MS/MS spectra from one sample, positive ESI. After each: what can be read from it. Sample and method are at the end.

spec = Spectrum(Id="F1", PrecursorCharge="1+", PrecursorMz=438.3800, mz_values=np.array([60.0450,77.0652,89.0599,90.9874,133.0861,134.0895,151.0966,177.1119,239.1492,240.1528,302.3725,392.7357,403.3939]), intensity_values=np.array([8.43,5.09,100.00,5.64,68.02,5.46,6.78,7.65,64.55,6.48,6.85,6.58,5.45]), label=["","","","","","","C6H15O4+","","C10H23O6+","","","",""])
Result: Likely formula C23H48O6 ([M+NH4]+, ion C23H52NO6+). Class: Organooxygen compounds. RT 459 s.
Structure candidates for C23H48O6 [M+NH4]+, most likely first: 2-[2-[2-[2-(2-tridecoxyethoxy)ethoxy]ethoxy]ethoxy]ethanol, CCCCCCCCCCCCCOCCOCCOCCOCCOCCO: 13%; CCCCCCCCCCCC(C)OCCOCCOCCOCCOCCO (in silico): 8%; CCCCCCCC(CCCCC)OCCOCCOCCOCCOCCO: 3%; something else: 76%

spec = Spectrum(Id="F2", PrecursorCharge="1+", PrecursorMz=366.3736, mz_values=np.array([88.0759,102.0914,284.2951,285.2984,366.3736]), intensity_values=np.array([5.90,5.30,100.00,18.02,90.23]), label=["C4H10NO+","C5H12NO+","C18H38NO+","","C24H48NO+ (precursor)"])
Result: Likely N-cyclohexyloctadecanamide, CCCCCCCCCCCCCCCCCC(=O)NC1CCCCC1 or a close isomer (C24H47NO, [M+H]+). RT 462 s.
Structure candidates for C24H47NO [M+H]+, most likely first: N-cyclohexyloctadecanamide, CCCCCCCCCCCCCCCCCC(=O)NC1CCCCC1: 77%; something else: 23%

spec = Spectrum(Id="F3", PrecursorCharge="1+", PrecursorMz=156.0769, mz_values=np.array([69.0451,87.0555,97.0762,98.0476,110.0714,111.0748,111.0918,112.0870,114.1028,138.0664,138.1028,139.0742]), intensity_values=np.array([33.67,5.42,8.12,35.72,100.00,5.79,6.89,5.28,8.83,6.87,6.32,24.11]), label=["C3H5N2+","C3H7N2O+","C5H9N2+","","C5H8N3+ histidine immonium","","","C5H10N3+","","C6H8N3O+","","C6H9N3O+•"])
Result: Likely histidine, NC(Cc1c[nH]cn1)C(=O)O (C6H9N3O2, [M+H]+). RT 462 s.
Structure candidates for C6H9N3O2 [M+H]+, most likely first: histidine, NC(Cc1c[nH]cn1)C(=O)O: 78%; something else: 22%

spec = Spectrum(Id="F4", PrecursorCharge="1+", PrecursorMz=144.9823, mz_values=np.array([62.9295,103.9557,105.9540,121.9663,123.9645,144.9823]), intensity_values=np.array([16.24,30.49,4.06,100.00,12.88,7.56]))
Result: Likely inorganic or metal-containing ion. RT 463 s.

spec = Spectrum(Id="F5", PrecursorCharge="1+", PrecursorMz=115.1231, mz_values=np.array([56.0500,58.0656,59.0609,67.0295,70.0655,71.0607,72.0811,73.0764,74.0478,75.0556,97.0762,98.0795,98.0965,115.1232]), intensity_values=np.array([32.54,12.54,19.93,13.49,44.31,19.31,54.49,79.44,10.53,15.44,100.00,10.72,14.21,18.98]), label=["C3H6N+","C3H8N+","C2H7N2+","","C4H8N+","C3H7N2+","C4H10N+","C3H9N2+","","","","","C6H12N+","C6H15N2+ (precursor)"])
Result: Likely formula C6H14N2 ([M+H]+, ion C6H15N2+). RT 463 s.

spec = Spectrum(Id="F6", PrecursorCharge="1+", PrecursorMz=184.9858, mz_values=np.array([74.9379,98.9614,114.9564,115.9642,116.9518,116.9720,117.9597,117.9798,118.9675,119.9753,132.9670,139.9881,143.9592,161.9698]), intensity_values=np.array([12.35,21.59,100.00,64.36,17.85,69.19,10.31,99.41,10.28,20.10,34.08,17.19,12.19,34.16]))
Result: Likely inorganic or metal-containing ion. This scan alone may not settle the call. RT 465 s.

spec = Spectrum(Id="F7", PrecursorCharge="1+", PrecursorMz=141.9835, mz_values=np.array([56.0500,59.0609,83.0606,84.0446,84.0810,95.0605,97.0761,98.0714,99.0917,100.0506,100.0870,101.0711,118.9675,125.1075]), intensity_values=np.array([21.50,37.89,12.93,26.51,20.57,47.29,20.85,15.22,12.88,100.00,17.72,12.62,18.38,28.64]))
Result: No formula scored well. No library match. RT 467 s.

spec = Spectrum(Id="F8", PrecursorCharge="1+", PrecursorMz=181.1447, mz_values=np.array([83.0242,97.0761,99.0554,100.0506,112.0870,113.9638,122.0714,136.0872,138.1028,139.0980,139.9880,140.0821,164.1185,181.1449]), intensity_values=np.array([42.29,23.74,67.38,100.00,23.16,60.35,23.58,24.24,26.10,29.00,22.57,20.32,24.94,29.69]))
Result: Ion formula probably C9H17N4+. This spectrum alone may not be enough to confirm it. RT 467 s.

spec = Spectrum(Id="F9", PrecursorCharge="1+", PrecursorMz=170.0926, mz_values=np.array([56.0500,59.0609,83.0606,97.0636,97.0761,98.0476,98.0714,100.1122,110.0714,111.0918,124.0871,125.0712,126.1027,139.0742]), intensity_values=np.array([16.03,60.69,65.87,18.04,15.66,60.89,33.06,33.64,20.98,37.28,100.00,13.85,15.11,37.62]), label=["C3H6N+","C2H7N2+","C4H7N2+","","C5H9N2+","","C4H8N3+","","C5H8N3+","C6H11N2+","C6H10N3+","C6H9N2O+","C6H12N3+","C6H9N3O+•"])
Result: Likely formula C7H11N3O2 ([M+H]+, ion C7H12N3O2+). RT 469 s.

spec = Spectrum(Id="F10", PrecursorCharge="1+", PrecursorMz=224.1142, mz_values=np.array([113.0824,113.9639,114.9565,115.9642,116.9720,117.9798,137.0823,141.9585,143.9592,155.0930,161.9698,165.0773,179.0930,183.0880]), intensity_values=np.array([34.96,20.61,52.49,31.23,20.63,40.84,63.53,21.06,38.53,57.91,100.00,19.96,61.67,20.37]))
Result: Losses from the precursor: CH3NO to 179.0930. Small ions: 155.0930 C6H11N4O+, 137.0823 C6H9N4+, 113.0824 C4H9N4+. No formula scored well. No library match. RT 469 s.

spec = Spectrum(Id="F11", PrecursorCharge="1+", PrecursorMz=179.1292, mz_values=np.array([56.0136,68.0499,95.0604,97.0398,97.0762,110.0714,120.0558,122.0714,136.0871,137.0824,138.0857,138.1027,161.0823,179.1293]), intensity_values=np.array([6.56,6.20,27.44,8.92,6.12,8.26,5.97,6.24,9.28,100.00,6.37,9.38,10.26,11.27]), label=["","C4H6N+","C5H7N2+","","C5H9N2+","C5H8N3+","C6H6N3+","C6H8N3+","C7H10N3+","C6H9N4+","","C7H12N3+","","C9H15N4+ (precursor)"])
Result: Likely formula C9H14N4 ([M+H]+, ion C9H15N4+). RT 470 s.

spec = Spectrum(Id="F12", PrecursorCharge="1+", PrecursorMz=194.1403, mz_values=np.array([71.0607,111.0918,112.0871,113.0823,121.0636,135.1170,136.0872,137.0824,154.1089,155.0930,177.1137,178.1089,179.0930,194.1404]), intensity_values=np.array([21.83,22.56,33.11,62.16,21.29,100.00,50.44,41.55,80.42,21.88,30.62,57.13,26.00,29.86]), label=["C3H7N2+","C6H11N2+","C5H10N3+","C4H9N4+","C6H7N3+•","","C7H10N3+","C6H9N4+","C6H12N5+","","","C8H12N5+","","C9H16N5+ (precursor)"])
Result: Ion formula probably C9H16N5+. RT 474 s.

spec = Spectrum(Id="F13", PrecursorCharge="1+", PrecursorMz=182.0927, mz_values=np.array([83.0242,97.0761,99.0554,100.0507,111.0919,112.0507,112.0871,113.9639,136.0873,138.1030,139.0980,139.9882,140.0820,141.9589]), intensity_values=np.array([52.05,33.45,59.86,100.00,24.04,27.32,25.76,99.90,26.10,24.44,27.44,23.58,28.69,27.78]), label=["C3H3N2O+","C5H9N2+","C4H7N2O+","C3H6N3O+","C6H11N2+","C4H6N3O+","C5H10N3+","","C7H10N3+","C7H12N3+","","","C6H10N3O+",""])
Result: Ion formula probably C8H12N3O2+. RT 477 s.

spec = Spectrum(Id="F14", PrecursorCharge="1+", PrecursorMz=394.3519, mz_values=np.array([57.0705,69.9395,87.9428,89.0598,90.0629,130.9331,133.0859,151.0969,187.9762,195.1231,226.9827,258.2831,290.0634,336.9027]), intensity_values=np.array([9.36,7.28,7.03,97.41,9.06,7.22,47.66,8.44,7.11,100.00,7.21,7.06,7.95,7.16]), label=["C4H9+","","","","","","","C6H15O4+","","C8H19O5+","","","",""])
Result: Likely formula C21H44O5 ([M+NH4]+, ion C21H48NO5+). This scan alone may not settle the call. RT 482 s.
Structure candidates for C21H44O5 [M+NH4]+, most likely first: 2-[2-[2-(2-tridecoxyethoxy)ethoxy]ethoxy]ethanol, CCCCCCCCCCCCCOCCOCCOCCOCCO: 10%; 2-[2-[2-(2-tridecan-7-yloxyethoxy)ethoxy]ethoxy]ethanol, CCCCCCC(CCCCCC)OCCOCCOCCOCCO: 5%; CCCCCCCCCCCC(C)OCCOCCOCCOCCO (in silico): 4%; something else: 81%

spec = Spectrum(Id="F15", PrecursorCharge="1+", PrecursorMz=438.3791, mz_values=np.array([67.0543,78.1122,89.0598,133.0860,139.9514,178.7926,194.8030,239.1489,302.7636,377.8000,436.2741]), intensity_values=np.array([5.88,6.30,100.00,59.47,6.81,6.14,7.01,71.68,9.56,7.67,7.61]), label=["C5H7+","","","","","","","C10H23O6+","","",""])
Result: Likely formula C23H48O6 ([M+NH4]+, ion C23H52NO6+). RT 483 s.
Structure candidates for C23H48O6 [M+NH4]+, most likely first: 2-[2-[2-[2-(2-tridecoxyethoxy)ethoxy]ethoxy]ethoxy]ethanol, CCCCCCCCCCCCCOCCOCCOCCOCCOCCO: 13%; CCCCCCCCCCCC(C)OCCOCCOCCOCCOCCO (in silico): 8%; CCCCCCCC(CCCCC)OCCOCCOCCOCCOCCO: 3%; something else: 76%

spec = Spectrum(Id="F16", PrecursorCharge="1+", PrecursorMz=239.1180, mz_values=np.array([69.0451,89.0599,90.9768,91.8897,97.1013,122.0714,123.0806,135.1167,146.0601,147.0681,160.0755,198.0918,225.1023,239.1182]), intensity_values=np.array([6.40,11.56,6.19,6.31,4.97,5.00,8.21,5.92,27.39,28.78,4.94,5.42,10.27,100.00]), label=["C3H5N2+","","","","","","C8H11O+","","C9H8NO+","C9H9NO+•","C10H10NO+","C13H12NO+","C14H13N2O+","C15H15N2O+ (precursor)"])
Result: Likely formula C15H14N2O ([M+H]+, ion C15H15N2O+). RT 484 s.

spec = Spectrum(Id="F17", PrecursorCharge="1+", PrecursorMz=780.5521, mz_values=np.array([57.0705,67.0547,71.0859,81.0702,86.0966,95.0857,109.1013,124.9999,146.9820,184.0735]), intensity_values=np.array([7.31,7.58,4.82,10.00,61.28,8.48,4.27,5.15,100.00,88.23]), label=["C4H9+","C5H7+","C5H11+","C6H9+","C5H12N+","C7H11+","C8H13+","C2H6O4P+","","C5H15NO4P+"])
Result: Ion formula probably C44H79NO8P+. RT 484 s.

spec = Spectrum(Id="F18", PrecursorCharge="1+", PrecursorMz=156.0771, mz_values=np.array([69.0451,72.0810,87.0555,97.0762,98.0476,110.0714,111.0748,111.0918,112.0870,114.1027,138.0663,138.1028,139.0689,139.0742]), intensity_values=np.array([39.26,5.28,9.25,9.50,31.30,100.00,5.38,7.79,6.03,13.22,7.20,8.45,7.24,25.32]), label=["C3H5N2+","C4H10N+","C3H7N2O+","C5H9N2+","","C5H8N3+ histidine immonium","","","C5H10N3+","","C6H8N3O+","","","C6H9N3O+•"])
Result: Likely histidine, NC(Cc1c[nH]cn1)C(=O)O (C6H9N3O2, [M+H]+). RT 485 s.
Structure candidates for C6H9N3O2 [M+H]+, most likely first: histidine, NC(Cc1c[nH]cn1)C(=O)O: 77%; something else: 23%

spec = Spectrum(Id="F19", PrecursorCharge="1+", PrecursorMz=194.1541, mz_values=np.array([58.0657,60.0449,89.0599,93.0700,107.0857,113.0823,135.0442,135.1170,136.0871,136.1202,152.1436,154.1089,178.1089,194.1541]), intensity_values=np.array([12.12,19.09,18.33,20.67,11.19,5.97,41.02,76.71,9.69,7.97,17.46,11.59,6.87,100.00]), label=["C3H8N+","C2H6NO+","","C7H9+","C8H11+","","","C10H15+","","","C10H18N+","","","C12H20NO+ (precursor)"])
Result: Likely formula C12H19NO ([M+H]+, ion C12H20NO+). This scan alone may not settle the call. RT 485 s.

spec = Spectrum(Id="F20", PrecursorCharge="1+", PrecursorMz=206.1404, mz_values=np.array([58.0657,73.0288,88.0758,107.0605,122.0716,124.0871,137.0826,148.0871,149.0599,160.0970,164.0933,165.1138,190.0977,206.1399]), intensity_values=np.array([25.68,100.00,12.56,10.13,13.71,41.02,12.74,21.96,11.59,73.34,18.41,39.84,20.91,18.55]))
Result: Ion formula C10H16N5+; adduct and structure open. This scan alone may not settle the call. RT 486 s.

spec = Spectrum(Id="F21", PrecursorCharge="1+", PrecursorMz=141.1025, mz_values=np.array([55.0548,58.0657,59.0609,60.0450,69.0452,73.0288,82.0654,83.0858,98.0714,98.0966,99.0918,100.0870,100.1122,141.1025]), intensity_values=np.array([20.21,22.58,34.20,28.71,100.00,53.17,30.18,33.15,22.61,21.22,95.26,18.82,48.93,79.98]), label=["C4H7+","C3H8N+","C2H7N2+","C2H6NO+","C3H5N2+","","C5H8N+","C6H11+","","C6H12N+","C5H11N2+","","","C7H13N2O+ (precursor)"])
Result: Likely formula C7H12N2O ([M+H]+, ion C7H13N2O+). RT 487 s.

spec = Spectrum(Id="F22", PrecursorCharge="1+", PrecursorMz=848.5403, mz_values=np.array([57.0704,67.0546,71.0733,81.0701,86.0966,95.0857,146.9820,184.0735]), intensity_values=np.array([4.88,6.67,4.40,8.93,53.12,7.76,100.00,11.13]), label=["C4H9+","C5H7+","","C6H9+","C5H12N+","C7H11+","C2H5NaO4P+",""])
Result: Ion formula probably C45H80NNaO10P+. Another ion of the same compound would help confirm this. RT 488 s.

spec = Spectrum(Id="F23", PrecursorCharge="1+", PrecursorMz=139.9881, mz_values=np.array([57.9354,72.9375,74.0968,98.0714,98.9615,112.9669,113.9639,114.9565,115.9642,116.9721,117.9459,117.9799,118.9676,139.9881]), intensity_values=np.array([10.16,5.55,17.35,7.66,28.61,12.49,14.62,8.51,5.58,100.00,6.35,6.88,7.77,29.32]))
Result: Likely inorganic or metal-containing ion. RT 490 s.

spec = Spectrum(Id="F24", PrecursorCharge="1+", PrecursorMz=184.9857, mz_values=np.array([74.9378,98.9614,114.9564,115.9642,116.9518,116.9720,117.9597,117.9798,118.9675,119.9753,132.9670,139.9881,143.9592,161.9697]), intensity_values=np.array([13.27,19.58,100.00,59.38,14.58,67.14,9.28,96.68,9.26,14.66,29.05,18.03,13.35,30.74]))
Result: Likely inorganic or metal-containing ion. RT 491 s.

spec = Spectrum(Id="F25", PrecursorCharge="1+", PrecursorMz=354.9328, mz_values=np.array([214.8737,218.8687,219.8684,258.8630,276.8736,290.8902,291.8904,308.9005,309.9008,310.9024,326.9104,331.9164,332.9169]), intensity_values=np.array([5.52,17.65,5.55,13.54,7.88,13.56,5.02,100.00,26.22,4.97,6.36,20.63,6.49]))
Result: Likely inorganic or metal-containing ion. RT 492 s.

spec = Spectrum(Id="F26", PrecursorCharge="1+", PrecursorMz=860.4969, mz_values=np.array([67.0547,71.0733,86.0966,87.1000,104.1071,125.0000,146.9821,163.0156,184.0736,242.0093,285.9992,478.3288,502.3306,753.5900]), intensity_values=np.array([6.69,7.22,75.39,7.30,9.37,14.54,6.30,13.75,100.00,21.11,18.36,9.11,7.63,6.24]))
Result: Small ions: 104.1071 C5H14NO+, 86.0966 C5H12N+, 67.0547 C5H7+. No formula scored well. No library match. RT 493 s.

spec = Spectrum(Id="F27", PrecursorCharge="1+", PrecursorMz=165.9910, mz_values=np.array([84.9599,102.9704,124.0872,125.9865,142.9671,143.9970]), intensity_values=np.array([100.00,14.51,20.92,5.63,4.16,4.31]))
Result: Likely inorganic or metal-containing ion. This scan alone may not settle the call. RT 494 s.

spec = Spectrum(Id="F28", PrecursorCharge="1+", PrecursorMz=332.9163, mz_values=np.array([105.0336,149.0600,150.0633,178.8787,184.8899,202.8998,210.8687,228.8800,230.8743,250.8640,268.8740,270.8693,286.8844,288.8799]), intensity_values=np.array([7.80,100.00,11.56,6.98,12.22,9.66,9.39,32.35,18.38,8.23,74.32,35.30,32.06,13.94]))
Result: Likely inorganic or metal-containing ion. RT 494 s.

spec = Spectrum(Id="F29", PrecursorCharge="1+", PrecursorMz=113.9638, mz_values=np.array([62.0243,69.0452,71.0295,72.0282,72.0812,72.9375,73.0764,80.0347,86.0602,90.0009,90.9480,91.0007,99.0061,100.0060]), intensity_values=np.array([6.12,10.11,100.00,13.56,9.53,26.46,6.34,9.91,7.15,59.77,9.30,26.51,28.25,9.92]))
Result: No formula scored well. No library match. RT 494 s.

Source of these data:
Sample origin: Mus musculus
Acquired on: Q Exactive
Material: serum
Method: C18 positive mode DDA Q Exactive
Title: Maternal Infant Mouse Antibiotics
